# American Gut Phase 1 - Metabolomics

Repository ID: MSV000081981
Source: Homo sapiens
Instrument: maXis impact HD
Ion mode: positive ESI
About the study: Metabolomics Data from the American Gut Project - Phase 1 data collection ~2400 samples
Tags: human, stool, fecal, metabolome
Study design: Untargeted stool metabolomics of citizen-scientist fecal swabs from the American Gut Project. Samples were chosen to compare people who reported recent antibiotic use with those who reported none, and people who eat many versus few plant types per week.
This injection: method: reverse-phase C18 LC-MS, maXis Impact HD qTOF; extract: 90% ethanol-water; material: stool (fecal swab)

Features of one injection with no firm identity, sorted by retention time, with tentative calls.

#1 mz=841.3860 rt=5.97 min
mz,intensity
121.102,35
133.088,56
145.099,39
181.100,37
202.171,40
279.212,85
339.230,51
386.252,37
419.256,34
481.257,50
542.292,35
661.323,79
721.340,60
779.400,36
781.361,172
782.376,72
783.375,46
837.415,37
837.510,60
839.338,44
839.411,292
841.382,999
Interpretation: Best ion formula, uncertain: C39H62NaO18+. This ion alone may not settle the call.

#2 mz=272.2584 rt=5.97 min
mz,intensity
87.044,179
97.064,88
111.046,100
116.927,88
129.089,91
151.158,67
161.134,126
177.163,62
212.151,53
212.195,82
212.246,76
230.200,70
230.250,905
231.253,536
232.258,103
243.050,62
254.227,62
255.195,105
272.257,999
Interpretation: Best ion formula, uncertain: C16H34NO2+.

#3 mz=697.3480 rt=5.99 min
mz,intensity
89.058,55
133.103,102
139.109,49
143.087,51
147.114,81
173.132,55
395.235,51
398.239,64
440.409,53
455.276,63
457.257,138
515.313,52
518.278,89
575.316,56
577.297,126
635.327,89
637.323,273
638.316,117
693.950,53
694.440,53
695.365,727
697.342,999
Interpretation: Neutral losses: C2H4O2 to 637.323. Small ions: 173.132 C13H17+.

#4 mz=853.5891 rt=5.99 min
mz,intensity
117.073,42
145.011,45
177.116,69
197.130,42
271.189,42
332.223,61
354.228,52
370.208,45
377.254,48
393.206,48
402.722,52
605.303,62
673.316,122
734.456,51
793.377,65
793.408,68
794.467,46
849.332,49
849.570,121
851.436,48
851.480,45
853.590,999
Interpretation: Best ion formula, uncertain: C42H86NaO15+. This ion alone may not settle the call.

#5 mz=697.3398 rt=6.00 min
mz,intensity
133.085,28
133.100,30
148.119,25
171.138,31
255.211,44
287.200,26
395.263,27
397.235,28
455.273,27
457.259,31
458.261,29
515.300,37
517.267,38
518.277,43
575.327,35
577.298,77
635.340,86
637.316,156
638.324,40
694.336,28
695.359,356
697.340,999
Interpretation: Best ion formula, uncertain: C33H54NaO14+. Confidence 0.56.
Assigned peaks: m/z 697.340 precursor; m/z 637.316 C31H50NaO12+ loss of C2H4O2; m/z 635.340 C32H52NaO11+ loss of CH2O3; m/z 575.327 C25H51O14+ loss of C8H3Na; m/z 515.300 C30H43O7+ loss of C3H11NaO7; m/z 397.235 C23H34NaO4+; m/z 395.263 C19H39O8+; m/z 287.200 C19H27O2+; m/z 255.211 C19H27+; m/z 171.138 C10H19O2+

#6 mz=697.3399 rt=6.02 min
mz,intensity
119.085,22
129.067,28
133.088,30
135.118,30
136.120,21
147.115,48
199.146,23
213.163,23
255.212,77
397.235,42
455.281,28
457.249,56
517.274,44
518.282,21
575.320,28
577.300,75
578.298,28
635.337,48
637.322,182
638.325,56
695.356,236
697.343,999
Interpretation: Best ion formula, uncertain: C33H54NaO14+. This scan alone may not settle the call.

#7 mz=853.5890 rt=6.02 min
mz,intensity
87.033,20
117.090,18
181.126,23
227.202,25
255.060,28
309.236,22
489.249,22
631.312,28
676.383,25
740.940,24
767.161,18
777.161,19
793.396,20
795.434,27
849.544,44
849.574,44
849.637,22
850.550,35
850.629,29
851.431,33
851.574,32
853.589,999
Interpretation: Best ion formula, uncertain: C42H86NaO15+. This ion alone may not settle the call.

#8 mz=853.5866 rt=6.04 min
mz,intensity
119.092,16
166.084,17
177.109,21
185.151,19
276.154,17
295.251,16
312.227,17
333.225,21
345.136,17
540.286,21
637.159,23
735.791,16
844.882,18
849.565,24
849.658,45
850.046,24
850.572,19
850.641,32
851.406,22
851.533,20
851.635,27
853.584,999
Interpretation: Best ion formula, uncertain: C42H86NaO15+. This ion alone may not settle the call.

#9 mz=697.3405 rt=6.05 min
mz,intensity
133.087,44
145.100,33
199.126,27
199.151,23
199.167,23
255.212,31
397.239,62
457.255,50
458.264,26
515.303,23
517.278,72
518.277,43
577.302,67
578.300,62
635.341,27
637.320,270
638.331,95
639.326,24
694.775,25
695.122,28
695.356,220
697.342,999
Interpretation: Best ion formula, uncertain: C33H54NaO14+. This scan alone may not settle the call. Confidence 0.76.
Assigned peaks: m/z 697.342 precursor; m/z 638.331 C33H50O12+•; m/z 635.341 C32H52NaO11+ loss of CH2O3; m/z 577.302 C31H45O10+ loss of C2H9NaO4; m/z 517.278 C27H42NaO8+ loss of C6H12O6; m/z 515.303 C23H47O12+ loss of C10H7NaO2; m/z 457.255 C25H38NaO6+; m/z 145.100 C11H13+

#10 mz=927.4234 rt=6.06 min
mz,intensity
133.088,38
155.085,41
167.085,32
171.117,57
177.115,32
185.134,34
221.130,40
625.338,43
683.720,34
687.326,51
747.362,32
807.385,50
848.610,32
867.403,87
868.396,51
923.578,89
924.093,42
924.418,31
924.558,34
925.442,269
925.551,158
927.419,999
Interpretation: Best ion formula, uncertain: C43H68NaO20+. This scan alone may not settle the call.

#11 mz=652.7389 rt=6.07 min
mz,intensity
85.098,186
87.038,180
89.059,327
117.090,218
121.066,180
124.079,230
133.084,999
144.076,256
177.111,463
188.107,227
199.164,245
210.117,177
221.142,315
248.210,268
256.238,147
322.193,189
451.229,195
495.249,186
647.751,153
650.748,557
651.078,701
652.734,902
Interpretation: Small ions: 144.076 C5H10N3O2+, 89.059 C4H9O2+.

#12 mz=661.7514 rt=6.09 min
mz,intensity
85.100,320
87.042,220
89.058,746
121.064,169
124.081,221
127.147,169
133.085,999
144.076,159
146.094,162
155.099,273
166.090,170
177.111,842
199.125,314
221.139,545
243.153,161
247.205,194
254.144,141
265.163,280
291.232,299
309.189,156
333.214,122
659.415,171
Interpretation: Small ions: 144.076 C5H10N3O2+, 127.147 C9H19+.

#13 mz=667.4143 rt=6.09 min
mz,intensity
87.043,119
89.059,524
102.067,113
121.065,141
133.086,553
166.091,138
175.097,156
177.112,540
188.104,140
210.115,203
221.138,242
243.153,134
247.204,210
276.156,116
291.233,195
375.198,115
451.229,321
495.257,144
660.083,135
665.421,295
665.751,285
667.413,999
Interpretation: Small ions: 133.086 C6H13O3+, 121.065 C8H9O+, 89.059 C4H9O2+, 87.043 C4H7O2+.

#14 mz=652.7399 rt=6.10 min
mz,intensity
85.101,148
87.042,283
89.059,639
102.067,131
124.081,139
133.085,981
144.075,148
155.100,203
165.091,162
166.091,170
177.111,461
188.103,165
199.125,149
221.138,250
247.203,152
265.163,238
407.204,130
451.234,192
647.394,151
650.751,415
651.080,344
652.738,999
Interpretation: Small ions: 144.075 C5H10N3O2+, 89.059 C4H9O2+, 85.101 C6H13+.

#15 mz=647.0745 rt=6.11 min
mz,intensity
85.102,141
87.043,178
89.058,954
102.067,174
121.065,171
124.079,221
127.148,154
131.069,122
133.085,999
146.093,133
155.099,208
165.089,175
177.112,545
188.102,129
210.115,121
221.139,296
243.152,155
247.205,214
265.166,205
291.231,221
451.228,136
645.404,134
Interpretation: Small ions: 127.148 C9H19+, 121.065 C8H9O+, 87.043 C4H7O2+, 85.102 C6H13+.

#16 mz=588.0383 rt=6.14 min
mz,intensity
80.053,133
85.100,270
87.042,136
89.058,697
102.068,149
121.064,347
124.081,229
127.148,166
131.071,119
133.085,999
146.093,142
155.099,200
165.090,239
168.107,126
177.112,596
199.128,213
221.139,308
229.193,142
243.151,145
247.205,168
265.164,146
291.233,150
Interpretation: Small ions: 131.071 C6H11O3+, 127.148 C9H19+, 85.100 C6H13+.

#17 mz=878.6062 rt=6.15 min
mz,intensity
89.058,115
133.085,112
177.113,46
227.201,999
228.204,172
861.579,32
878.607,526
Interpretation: Likely CCCCCCCCCCCC(=O)OCCOCCOCCOCCOCCOCCOCCOCCOCCOCCOCCOCCOCCOCCOCCO or a close isomer (C42H84O17, [M+NH4]+). Likely class: Fatty Acyls. Confidence 0.76.
Assigned peaks: m/z 878.607 precursor; m/z 227.201 C14H27O2+; m/z 133.085 C6H13O3+
Candidates for C42H84O17 [M+NH4]+, with the chance of each: CCCCCCCCCCCC(=O)OCCOCCOCCOCCOCCOCCOCCOCCOCCOCCOCCOCCOCCOCCOCCO (76%); other (24%)

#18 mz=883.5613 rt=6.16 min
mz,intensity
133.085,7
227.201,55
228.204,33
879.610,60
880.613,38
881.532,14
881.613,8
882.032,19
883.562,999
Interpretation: Best ion formula, uncertain: C42H84NaO17+.

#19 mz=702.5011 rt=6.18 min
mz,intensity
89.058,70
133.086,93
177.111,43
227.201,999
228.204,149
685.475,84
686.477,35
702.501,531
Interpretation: Likely CCCCCCCCCCCC(=O)OCCOCCOCCOCCOCCOCCOCCOCCOCCOCCOCCO or a close isomer (C34H68O13, [M+NH4]+). Confidence 0.76.
Assigned peaks: m/z 702.501 precursor; m/z 685.475 C34H69O13+ loss of NH3; m/z 227.201 C14H27O2+; m/z 177.111 C8H17O4+; m/z 133.086 C6H13O3+
Candidates for C34H68O13 [M+NH4]+, with the chance of each: CCCCCCCCCCCC(=O)OCCOCCOCCOCCOCCOCCOCCOCCOCCOCCOCCO (76%); other (24%)

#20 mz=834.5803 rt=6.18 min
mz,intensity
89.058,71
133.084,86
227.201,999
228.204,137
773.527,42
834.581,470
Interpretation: Likely CCCCCCCCCCCC(=O)OCCOCCOCCOCCOCCOCCOCCOCCOCCOCCOCCOCCOCCOCCO or a close isomer (C40H80O16, [M+NH4]+). Confidence 0.76.
Assigned peaks: m/z 834.581 precursor; m/z 773.527 C38H77O15+ loss of C2H7NO; m/z 227.201 C14H27O2+
Candidates for C40H80O16 [M+NH4]+, with the chance of each: CCCCCCCCCCCC(=O)OCCOCCOCCOCCOCCOCCOCCOCCOCCOCCOCCOCCOCCOCCO (76%); other (24%)

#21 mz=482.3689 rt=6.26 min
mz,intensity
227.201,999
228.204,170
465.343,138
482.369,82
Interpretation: Likely CCCCCCCCCCCC(=O)OCCOCCOCCOCCOCCOCCO or a close isomer (C24H48O8, [M+NH4]+). Confidence 0.77.
Assigned peaks: m/z 482.369 precursor; m/z 465.343 C24H49O8+ loss of NH3; m/z 227.201 C14H27O2+
Candidates for C24H48O8 [M+NH4]+, with the chance of each: CCCCCCCCCCCC(=O)OCCOCCOCCOCCOCCOCCO (77%); other (23%)

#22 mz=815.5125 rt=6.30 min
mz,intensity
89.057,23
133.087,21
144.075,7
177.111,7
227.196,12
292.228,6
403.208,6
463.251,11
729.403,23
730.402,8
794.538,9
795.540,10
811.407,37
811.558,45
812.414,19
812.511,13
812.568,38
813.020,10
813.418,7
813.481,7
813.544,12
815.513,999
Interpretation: Best ion formula, uncertain: C41H76NaO14+. This ion alone may not settle the call.
